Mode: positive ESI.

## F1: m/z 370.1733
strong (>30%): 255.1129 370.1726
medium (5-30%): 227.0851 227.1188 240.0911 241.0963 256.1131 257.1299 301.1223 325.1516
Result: Best ion formula, uncertain: C20H24N3O4+. tR 254 s.
Fragment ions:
  227.0851 C18H11+ loss of C2H13N3O4
  227.1188 C14H15N2O+ loss of C6H9NO3
  241.0963 C14H13N2O2+ loss of C6H11NO2
  255.1129 C15H15N2O2+ loss of C5H9NO2
  256.1131 C19H14N+ loss of CH10N2O4
  257.1299 C15H17N2O2+ loss of C5H7NO2
  325.1516 C19H21N2O3+ loss of CH3NO
  370.1726 C20H24N3O4+ precursor

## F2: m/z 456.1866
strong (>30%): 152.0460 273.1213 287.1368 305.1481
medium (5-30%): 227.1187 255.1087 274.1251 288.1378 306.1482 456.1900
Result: No formula scored well. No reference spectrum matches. tR 187 s.

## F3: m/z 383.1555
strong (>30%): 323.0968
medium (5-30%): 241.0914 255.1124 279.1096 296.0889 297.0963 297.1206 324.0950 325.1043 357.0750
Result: C19H24N2NaO5+; most likely C19H24N2O5 as [M+Na]+. No structure assigned. This ion alone may not settle the call. tR 249 s.
Fragment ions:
  323.0968 C16H16N2NaO4+ loss of C3H8O

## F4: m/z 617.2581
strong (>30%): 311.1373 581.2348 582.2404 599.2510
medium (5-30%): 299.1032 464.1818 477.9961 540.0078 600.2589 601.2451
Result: Losses from the precursor: 2 H2O to 581.2348. Tentative formulas, best first: C33H37N4O8+ (score 0.13, explains 80%). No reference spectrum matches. tR 227 s.

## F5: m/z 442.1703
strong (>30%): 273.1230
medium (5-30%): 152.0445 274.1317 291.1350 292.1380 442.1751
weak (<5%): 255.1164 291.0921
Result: Tentative formulas, best first: C24H28NO5S+ (score 0.10, explains 100%). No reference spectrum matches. tR 175 s.

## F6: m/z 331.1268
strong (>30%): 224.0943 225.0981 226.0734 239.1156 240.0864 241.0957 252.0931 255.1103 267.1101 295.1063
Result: Losses from the precursor: 2 H2O to 295.1063, CH2O2 + H2O to 267.1101. No formula scored well. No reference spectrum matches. tR 226 s.

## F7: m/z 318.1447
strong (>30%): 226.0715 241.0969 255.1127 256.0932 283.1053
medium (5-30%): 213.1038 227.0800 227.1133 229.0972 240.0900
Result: Best ion formula, uncertain: C16H20N3O4+. tR 180 s.
Fragment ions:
  227.0800 C13H11N2O2+ loss of C3H9NO2
  229.0972 C13H13N2O2+ loss of C3H7NO2
  241.0969 C14H13N2O2+ loss of C2H7NO2
  255.1127 C15H15N2O2+ loss of CH5NO2
  256.0932 C15H14NO3+ loss of CH6N2O
  283.1053 C16H15N2O3+ loss of H2O + NH3

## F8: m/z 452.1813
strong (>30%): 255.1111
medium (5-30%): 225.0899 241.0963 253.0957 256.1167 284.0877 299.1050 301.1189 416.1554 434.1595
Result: Losses from the precursor: 2 H2O to 416.1554. Tentative formulas, best first: C24H26N3O6+ (score 0.14, explains 92%). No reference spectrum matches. tR 193 s.

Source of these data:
Source given for the study: animalia
Acquired on: maXis
Preparation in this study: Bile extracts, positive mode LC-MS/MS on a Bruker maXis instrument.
Material: bile
Method: positive mode LC-MS/MS, maXis
Title: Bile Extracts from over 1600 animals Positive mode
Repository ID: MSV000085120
